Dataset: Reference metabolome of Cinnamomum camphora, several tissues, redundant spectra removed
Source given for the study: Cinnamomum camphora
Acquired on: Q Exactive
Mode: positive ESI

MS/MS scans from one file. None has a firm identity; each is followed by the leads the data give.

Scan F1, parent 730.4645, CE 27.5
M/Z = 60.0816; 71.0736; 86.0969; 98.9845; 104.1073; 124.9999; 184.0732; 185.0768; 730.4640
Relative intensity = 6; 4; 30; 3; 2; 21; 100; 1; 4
ann = C3H10N+; -; C5H12N+; -; -; C2H6O4P+; C5H15NO4P+; -; precursor
Identity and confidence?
Probably PC 30:4;O2, C38H69NO10P, as [M]+. (p = 0.86)

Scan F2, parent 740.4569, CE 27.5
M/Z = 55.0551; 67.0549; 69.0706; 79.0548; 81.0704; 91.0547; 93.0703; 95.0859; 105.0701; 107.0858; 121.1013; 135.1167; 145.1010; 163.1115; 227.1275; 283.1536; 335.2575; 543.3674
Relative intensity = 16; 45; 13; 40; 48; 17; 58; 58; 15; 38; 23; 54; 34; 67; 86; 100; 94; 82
ann = C4H7+; C5H7+; C5H9+; C6H7+; C6H9+; C7H7+; C7H9+; C7H11+; C8H9+; C8H11+; C9H13+; C10H15+; C11H13+; C11H15O+; C12H19O4+; C15H23O5+; C21H35O3+; C33H51O6+
Annotation?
Ion formula probably C39H66NO12+. (p = 0.64)

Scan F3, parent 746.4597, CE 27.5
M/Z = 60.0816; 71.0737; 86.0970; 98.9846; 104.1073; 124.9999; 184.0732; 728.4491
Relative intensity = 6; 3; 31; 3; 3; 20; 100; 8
ann = C3H10N+; -; C5H12N+; -; -; C2H6O4P+; C5H15NO4P+; C38H67NO10P+ (H2O lost)
Which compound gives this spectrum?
A weak lead: PC 30:4;O3, C38H68NO11P, [M+H]+. (p = 0.56)

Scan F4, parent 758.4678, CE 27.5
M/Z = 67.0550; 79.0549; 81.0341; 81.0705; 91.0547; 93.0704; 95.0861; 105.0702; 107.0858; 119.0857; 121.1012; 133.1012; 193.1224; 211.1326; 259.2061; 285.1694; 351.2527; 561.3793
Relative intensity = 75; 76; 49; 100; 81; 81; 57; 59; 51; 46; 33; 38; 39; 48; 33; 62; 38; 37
ann = C5H7+; C6H7+; C5H5O+; C6H9+; C7H7+; C7H9+; C7H11+; C8H9+; C8H11+; C9H11+; C9H13+; C10H13+; C12H17O2+; C12H19O3+; C18H27O+; C15H25O5+; C21H35O4+; C33H53O7+
Best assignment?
Ion C39H68NO13+, likely [M+NH4]+ of C39H64O13; structure open. (p = 0.80)

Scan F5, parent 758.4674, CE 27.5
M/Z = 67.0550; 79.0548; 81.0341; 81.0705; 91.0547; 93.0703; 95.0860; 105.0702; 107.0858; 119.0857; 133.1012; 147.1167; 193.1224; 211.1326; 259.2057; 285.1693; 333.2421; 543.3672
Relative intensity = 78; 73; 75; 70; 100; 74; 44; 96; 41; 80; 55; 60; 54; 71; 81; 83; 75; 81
ann = C5H7+; C6H7+; C5H5O+; C6H9+; C7H7+; C7H9+; C7H11+; C8H9+; C8H11+; C9H11+; C10H13+; C11H15+; C12H17O2+; C12H19O3+; C18H27O+; C15H25O5+; C21H33O3+; -
Best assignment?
Ion C39H68NO13+, likely [M+NH4]+ of C39H64O13; structure open. (p = 0.81)

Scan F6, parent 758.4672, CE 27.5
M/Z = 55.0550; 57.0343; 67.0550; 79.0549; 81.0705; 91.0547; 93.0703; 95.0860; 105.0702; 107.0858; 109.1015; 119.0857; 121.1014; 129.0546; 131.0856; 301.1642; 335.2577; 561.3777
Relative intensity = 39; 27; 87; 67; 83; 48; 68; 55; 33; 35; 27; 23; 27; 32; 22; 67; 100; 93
ann = C4H7+; C3H5O+; C5H7+; C6H7+; C6H9+; C7H7+; C7H9+; C7H11+; C8H9+; C8H11+; C8H13+; C9H11+; C9H13+; C6H9O3+; C10H11+; C15H25O6+; C21H35O3+; C33H53O7+
Best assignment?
Ion C39H68NO13+, likely [M+NH4]+ of C39H64O13; structure open. (p = 0.75)

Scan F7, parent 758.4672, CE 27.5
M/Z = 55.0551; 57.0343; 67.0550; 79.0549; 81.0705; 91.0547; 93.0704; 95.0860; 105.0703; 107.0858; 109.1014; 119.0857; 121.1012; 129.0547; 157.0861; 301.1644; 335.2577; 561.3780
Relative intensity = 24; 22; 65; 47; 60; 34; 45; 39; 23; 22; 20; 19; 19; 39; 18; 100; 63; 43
ann = C4H7+; C3H5O+; C5H7+; C6H7+; C6H9+; C7H7+; C7H9+; C7H11+; C8H9+; C8H11+; C8H13+; C9H11+; C9H13+; C6H9O3+; C8H13O3+; C15H25O6+; C21H35O3+; C33H53O7+
Best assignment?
Ion C39H68NO13+, likely [M+NH4]+ of C39H64O13; structure open. (p = 0.75)

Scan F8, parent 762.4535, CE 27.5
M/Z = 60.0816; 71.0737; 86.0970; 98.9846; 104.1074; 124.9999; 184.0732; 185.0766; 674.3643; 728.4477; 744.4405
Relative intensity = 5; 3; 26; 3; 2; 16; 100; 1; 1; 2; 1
ann = C3H10N+; -; C5H12N+; -; -; C2H6O4P+; C5H15NO4P+; -; -; -; -
Annotation?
Ion formula probably C38H69NO12P+. (p = 0.83)

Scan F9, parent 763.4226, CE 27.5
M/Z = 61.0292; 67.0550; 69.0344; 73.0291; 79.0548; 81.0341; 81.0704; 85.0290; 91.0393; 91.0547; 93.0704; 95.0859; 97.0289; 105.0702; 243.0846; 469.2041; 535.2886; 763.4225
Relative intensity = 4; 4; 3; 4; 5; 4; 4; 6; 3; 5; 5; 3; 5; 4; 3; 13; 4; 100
ann = C2H5O2+; C5H7+; C4H5O+; C3H5O2+; C6H7+; C5H5O+; C6H9+; C4H5O2+; C3H7O3+; C7H7+; C7H9+; C7H11+; C5H5O2+; C8H9+; C9H16NaO6+; C21H34NaO10+; C27H44NaO9+; precursor
Best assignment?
Ion formula probably C39H64NaO13+. (p = 0.56)

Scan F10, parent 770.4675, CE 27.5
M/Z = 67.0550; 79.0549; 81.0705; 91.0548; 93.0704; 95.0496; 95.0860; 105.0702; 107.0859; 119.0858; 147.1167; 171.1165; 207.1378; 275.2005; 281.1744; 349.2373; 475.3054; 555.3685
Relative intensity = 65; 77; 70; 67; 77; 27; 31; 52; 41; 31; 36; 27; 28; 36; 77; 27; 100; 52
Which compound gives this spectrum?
By mass alone: 171.1165 C13H15+, 147.1167 C11H15+, 119.0858 C9H11+, 107.0859 C8H11+, 105.0702 C8H9+, 95.0860 C7H11+, 95.0496 C6H7O+, 93.0704 C7H9+, 91.0548 C7H7+.

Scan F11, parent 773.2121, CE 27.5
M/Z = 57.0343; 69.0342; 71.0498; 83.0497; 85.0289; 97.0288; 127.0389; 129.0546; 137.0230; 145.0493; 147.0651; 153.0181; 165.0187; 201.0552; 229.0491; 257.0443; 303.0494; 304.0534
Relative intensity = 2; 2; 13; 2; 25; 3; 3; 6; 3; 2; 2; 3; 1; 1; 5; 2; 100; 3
ann = -; -; C4H7O+; -; C4H5O2+; -; -; C6H9O3+; -; -; -; -; -; -; C13H9O4+; -; C15H11O7+; -
What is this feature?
Ion C33H41O21+, likely [M+H]+ of C33H40O21; structure open. (p = 0.95).
Candidates for C33H40O21 [M+H]+, with the chance of each: CC1OC(OC2C(Oc3c(-c4ccc(O)c(O)c4)oc4cc(OC5OC(CO)C(O)C(O)C5O)cc(O)c4c3=O)OC(CO)C(O)C2O)C(O)C(O)C1O: 0.08 | CC1OC(OCC2OC(Oc3c(-c4ccc(O)cc4)oc4cc(O)c(OC5OC(CO)C(O)C(O)C5O)c(O)c4c3=O)C(O)C(O)C2O)C(O)C(O)C1O: 0.04 | CC1OC(OCC2OC(Oc3cc(O)c4c(=O)c(OC5OC(CO)C(O)C(O)C5O)c(-c5ccc(O)c(O)c5)oc4c3)C(O)C(O)C2O)C(O)C(O)C1O: 0.03 | other: 0.85

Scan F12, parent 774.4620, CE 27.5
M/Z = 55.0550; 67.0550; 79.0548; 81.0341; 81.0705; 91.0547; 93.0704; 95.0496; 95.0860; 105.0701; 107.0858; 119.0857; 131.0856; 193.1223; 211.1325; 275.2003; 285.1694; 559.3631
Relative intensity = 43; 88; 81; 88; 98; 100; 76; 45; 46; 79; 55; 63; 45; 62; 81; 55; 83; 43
ann = C4H7+; C5H7+; C6H7+; C5H5O+; C6H9+; C7H7+; C7H9+; C6H7O+; C7H11+; C8H9+; C8H11+; C9H11+; C10H11+; C12H17O2+; C12H19O3+; C18H27O2+; C15H25O5+; -
What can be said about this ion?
Ion C39H68NO14+, likely [M+NH4]+ of C39H64O14; structure open. (p = 0.81)

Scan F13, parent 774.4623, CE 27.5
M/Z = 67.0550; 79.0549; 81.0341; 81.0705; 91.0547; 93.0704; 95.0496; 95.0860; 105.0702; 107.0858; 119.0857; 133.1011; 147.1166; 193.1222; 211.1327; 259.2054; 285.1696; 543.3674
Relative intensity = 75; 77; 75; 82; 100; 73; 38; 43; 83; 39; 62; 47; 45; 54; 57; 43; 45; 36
ann = C5H7+; C6H7+; C5H5O+; C6H9+; C7H7+; C7H9+; C6H7O+; C7H11+; C8H9+; C8H11+; C9H11+; C10H13+; C11H15+; C12H17O2+; C12H19O3+; C18H27O+; C15H25O5+; -
Best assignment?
Ion C39H68NO14+, likely [M+NH4]+ of C39H64O14; structure open. (p = 0.81)

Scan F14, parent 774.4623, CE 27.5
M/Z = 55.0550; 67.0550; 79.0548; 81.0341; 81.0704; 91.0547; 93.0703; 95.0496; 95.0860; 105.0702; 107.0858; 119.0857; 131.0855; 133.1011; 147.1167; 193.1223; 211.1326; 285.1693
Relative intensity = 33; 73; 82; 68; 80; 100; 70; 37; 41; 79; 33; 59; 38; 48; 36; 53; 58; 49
ann = C4H7+; C5H7+; C6H7+; C5H5O+; C6H9+; C7H7+; C7H9+; C6H7O+; C7H11+; C8H9+; C8H11+; C9H11+; C10H11+; C10H13+; C11H15+; C12H17O2+; C12H19O3+; C15H25O5+
What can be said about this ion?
Ion C39H68NO14+, likely [M+NH4]+ of C39H64O14; structure open. (p = 0.81)

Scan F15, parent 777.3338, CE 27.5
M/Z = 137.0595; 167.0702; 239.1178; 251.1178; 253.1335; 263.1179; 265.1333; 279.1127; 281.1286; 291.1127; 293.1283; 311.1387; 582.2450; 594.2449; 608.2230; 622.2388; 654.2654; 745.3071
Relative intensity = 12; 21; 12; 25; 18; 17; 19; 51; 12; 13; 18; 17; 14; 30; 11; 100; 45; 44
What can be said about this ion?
Mass differences fit CH4O to 745.3071.

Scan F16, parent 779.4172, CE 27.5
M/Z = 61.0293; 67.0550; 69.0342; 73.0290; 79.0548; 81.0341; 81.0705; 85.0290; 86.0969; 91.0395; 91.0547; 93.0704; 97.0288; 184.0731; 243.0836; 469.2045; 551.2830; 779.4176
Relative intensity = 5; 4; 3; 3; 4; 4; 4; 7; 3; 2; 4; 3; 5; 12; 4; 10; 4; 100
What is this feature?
By mass alone: 97.0288 C5H5O2+, 93.0704 C7H9+, 91.0547 C7H7+, 91.0395 C3H7O3+, 86.0969 C5H12N+, 85.0290 C4H5O2+, 81.0341 C5H5O+, 79.0548 C6H7+, 73.0290 C3H5O2+.

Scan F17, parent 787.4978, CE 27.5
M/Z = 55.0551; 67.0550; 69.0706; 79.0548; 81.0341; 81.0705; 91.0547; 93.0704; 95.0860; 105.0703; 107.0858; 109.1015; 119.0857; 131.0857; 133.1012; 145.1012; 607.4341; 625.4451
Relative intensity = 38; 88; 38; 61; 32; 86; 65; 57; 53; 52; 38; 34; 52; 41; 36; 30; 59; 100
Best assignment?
Mass differences fit C6H10O5 to 625.4451, C6H12O6 to 607.4341. By mass alone: 145.1012 C11H13+, 133.1012 C10H13+, 131.0857 C10H11+, 119.0857 C9H11+, 109.1015 C8H13+, 107.0858 C8H11+, 105.0703 C8H9+, 95.0860 C7H11+, 93.0704 C7H9+, 91.0547 C7H7+, 81.0705 C6H9+, 79.0548 C6H7+.

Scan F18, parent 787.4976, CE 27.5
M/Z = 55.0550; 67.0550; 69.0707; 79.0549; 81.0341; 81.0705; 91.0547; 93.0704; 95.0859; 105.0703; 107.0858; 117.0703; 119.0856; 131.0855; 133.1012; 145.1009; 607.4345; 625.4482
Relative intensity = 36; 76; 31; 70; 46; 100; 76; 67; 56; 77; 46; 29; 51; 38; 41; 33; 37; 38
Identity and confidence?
Mass differences fit C6H12O6 to 607.4345. By mass alone: 145.1009 C11H13+, 133.1012 C10H13+, 131.0855 C10H11+, 119.0856 C9H11+, 117.0703 C9H9+, 107.0858 C8H11+, 105.0703 C8H9+, 95.0859 C7H11+, 93.0704 C7H9+, 91.0547 C7H7+, 81.0341 C5H5O+.

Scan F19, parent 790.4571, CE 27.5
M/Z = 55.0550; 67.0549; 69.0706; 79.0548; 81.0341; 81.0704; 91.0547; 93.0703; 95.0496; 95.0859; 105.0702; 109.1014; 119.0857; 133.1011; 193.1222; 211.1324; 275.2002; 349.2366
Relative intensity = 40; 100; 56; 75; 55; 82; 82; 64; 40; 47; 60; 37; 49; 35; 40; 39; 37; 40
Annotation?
By mass alone: 133.1011 C10H13+, 119.0857 C9H11+, 109.1014 C8H13+, 105.0702 C8H9+, 95.0859 C7H11+, 95.0496 C6H7O+, 93.0703 C7H9+, 91.0547 C7H7+, 81.0704 C6H9+, 81.0341 C5H5O+, 79.0548 C6H7+.

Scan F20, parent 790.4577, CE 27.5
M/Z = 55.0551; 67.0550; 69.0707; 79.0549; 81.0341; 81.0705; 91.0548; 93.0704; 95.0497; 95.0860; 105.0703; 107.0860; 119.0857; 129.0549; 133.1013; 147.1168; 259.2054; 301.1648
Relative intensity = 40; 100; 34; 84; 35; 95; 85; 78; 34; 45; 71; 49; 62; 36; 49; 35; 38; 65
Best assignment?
By mass alone: 147.1168 C11H15+, 133.1013 C10H13+, 129.0549 C6H9O3+, 119.0857 C9H11+, 107.0860 C8H11+, 105.0703 C8H9+, 95.0860 C7H11+, 95.0497 C6H7O+, 93.0704 C7H9+, 91.0548 C7H7+, 81.0341 C5H5O+.

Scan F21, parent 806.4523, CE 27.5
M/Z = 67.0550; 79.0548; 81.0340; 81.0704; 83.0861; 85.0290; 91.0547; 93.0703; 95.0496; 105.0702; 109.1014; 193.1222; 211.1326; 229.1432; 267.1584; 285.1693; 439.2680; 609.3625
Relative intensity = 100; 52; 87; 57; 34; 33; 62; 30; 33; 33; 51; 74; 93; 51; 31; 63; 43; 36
ann = C5H7+; C6H7+; C5H5O+; C6H9+; C6H11+; C4H5O2+; C7H7+; C7H9+; C6H7O+; C8H9+; C8H13+; C12H17O2+; C12H19O3+; C12H21O4+; C15H23O4+; C15H25O5+; C24H39O7+; C33H53O10+
What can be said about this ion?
Ion formula probably C39H68NO16+. (p = 0.77)

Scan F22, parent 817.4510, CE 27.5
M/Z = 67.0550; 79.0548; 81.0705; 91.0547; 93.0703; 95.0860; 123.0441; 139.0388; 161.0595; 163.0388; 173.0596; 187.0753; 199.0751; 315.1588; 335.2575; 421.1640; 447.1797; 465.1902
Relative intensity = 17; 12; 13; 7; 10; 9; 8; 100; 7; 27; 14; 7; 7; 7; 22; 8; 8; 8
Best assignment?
By mass alone: 139.0388 C7H7O3+, 123.0441 C7H7O2+, 95.0860 C7H11+, 93.0703 C7H9+, 91.0547 C7H7+, 81.0705 C6H9+, 79.0548 C6H7+.

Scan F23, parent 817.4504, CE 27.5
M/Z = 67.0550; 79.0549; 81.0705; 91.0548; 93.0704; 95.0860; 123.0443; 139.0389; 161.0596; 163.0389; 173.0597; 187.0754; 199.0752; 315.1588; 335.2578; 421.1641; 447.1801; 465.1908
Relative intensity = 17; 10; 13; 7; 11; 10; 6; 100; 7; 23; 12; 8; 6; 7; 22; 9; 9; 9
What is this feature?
By mass alone: 139.0389 C7H7O3+, 123.0443 C7H7O2+, 95.0860 C7H11+, 93.0704 C7H9+, 91.0548 C7H7+.

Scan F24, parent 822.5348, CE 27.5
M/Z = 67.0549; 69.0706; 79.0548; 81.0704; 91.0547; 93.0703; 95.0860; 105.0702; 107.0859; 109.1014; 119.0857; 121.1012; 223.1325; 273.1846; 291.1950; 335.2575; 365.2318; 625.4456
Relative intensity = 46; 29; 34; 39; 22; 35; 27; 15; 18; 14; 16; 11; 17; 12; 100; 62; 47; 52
ann = C5H7+; C5H9+; C6H7+; C6H9+; C7H7+; C7H9+; C7H11+; C8H9+; C8H11+; C8H13+; C9H11+; C9H13+; C13H19O3+; C18H25O2+; C18H27O3+; C21H35O3+; C21H33O5+; C39H61O6+
Which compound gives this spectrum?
Ion C45H76NO12+, likely [M+NH4]+ of C45H72O12; structure open. (p = 0.74)

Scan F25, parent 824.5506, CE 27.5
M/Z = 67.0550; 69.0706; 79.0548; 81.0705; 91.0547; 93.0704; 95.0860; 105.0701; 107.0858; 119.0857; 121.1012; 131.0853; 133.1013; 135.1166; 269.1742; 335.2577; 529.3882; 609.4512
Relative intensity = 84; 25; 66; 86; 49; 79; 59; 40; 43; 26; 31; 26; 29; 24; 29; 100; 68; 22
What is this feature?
By mass alone: 135.1166 C10H15+, 133.1013 C10H13+, 131.0853 C10H11+, 121.1012 C9H13+, 119.0857 C9H11+, 107.0858 C8H11+, 105.0701 C8H9+, 95.0860 C7H11+, 93.0704 C7H9+, 91.0547 C7H7+, 81.0705 C6H9+, 79.0548 C6H7+.
